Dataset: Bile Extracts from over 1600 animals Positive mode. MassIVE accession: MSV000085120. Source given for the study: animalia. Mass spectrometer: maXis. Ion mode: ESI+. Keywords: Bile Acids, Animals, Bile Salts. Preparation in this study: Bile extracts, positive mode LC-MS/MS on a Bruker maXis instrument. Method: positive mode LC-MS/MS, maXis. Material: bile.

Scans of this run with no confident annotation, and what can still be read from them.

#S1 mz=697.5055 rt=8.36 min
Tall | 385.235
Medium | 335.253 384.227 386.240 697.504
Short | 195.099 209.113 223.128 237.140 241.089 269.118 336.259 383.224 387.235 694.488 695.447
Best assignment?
Ion formula probably C38H75NaO7P+. Another ion of the same compound would help confirm this. Confidence 0.79.
Fragment ions: 335.253 C19H36NaO3+; 385.235 C17H38O7P+

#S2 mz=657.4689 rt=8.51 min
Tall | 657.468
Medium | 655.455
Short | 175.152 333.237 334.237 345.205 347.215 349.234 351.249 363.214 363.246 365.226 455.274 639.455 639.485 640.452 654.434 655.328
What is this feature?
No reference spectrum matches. Tentative formulas, best first: C35H65N2O9+ (77% of fragment height).

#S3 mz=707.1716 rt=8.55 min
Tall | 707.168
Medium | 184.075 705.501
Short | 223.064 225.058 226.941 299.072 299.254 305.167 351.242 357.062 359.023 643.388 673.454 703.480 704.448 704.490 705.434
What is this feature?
Likely siloxane background ion. A better scan would help confirm this. Confidence 0.93.

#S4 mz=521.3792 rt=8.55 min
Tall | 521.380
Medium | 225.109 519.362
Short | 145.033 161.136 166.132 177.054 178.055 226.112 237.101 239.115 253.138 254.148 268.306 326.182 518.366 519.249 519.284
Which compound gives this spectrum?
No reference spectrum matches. No formula scored well.

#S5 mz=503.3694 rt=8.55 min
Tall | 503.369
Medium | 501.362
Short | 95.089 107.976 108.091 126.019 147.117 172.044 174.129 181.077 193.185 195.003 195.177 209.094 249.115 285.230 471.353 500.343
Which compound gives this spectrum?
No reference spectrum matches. No formula scored well. Small ions: 147.117 C11H15+, 126.019 C5H4NO3+.

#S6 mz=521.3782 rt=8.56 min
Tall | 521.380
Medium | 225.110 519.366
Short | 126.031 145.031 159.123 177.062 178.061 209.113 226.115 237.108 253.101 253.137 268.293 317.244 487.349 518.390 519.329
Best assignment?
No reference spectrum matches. Tentative formulas, best first: C26H53N2O8+ (75% of fragment height).

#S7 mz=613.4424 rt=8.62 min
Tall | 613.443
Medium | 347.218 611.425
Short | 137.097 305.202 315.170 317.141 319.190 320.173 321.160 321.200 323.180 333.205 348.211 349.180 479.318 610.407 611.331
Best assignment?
Ion formula probably C36H62NaO6+. Another ion of the same compound would help confirm this. Confidence 0.65.
Fragment ions: 137.097 C9H13O+; 321.200 C17H30NaO4+; 613.443 precursor

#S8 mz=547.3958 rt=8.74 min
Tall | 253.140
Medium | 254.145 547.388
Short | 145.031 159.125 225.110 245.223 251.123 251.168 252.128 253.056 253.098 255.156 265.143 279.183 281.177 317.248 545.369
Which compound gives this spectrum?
The ion is C33H55O6+. A better scan would help confirm this. Much of the strong signal is not assigned to this ion.
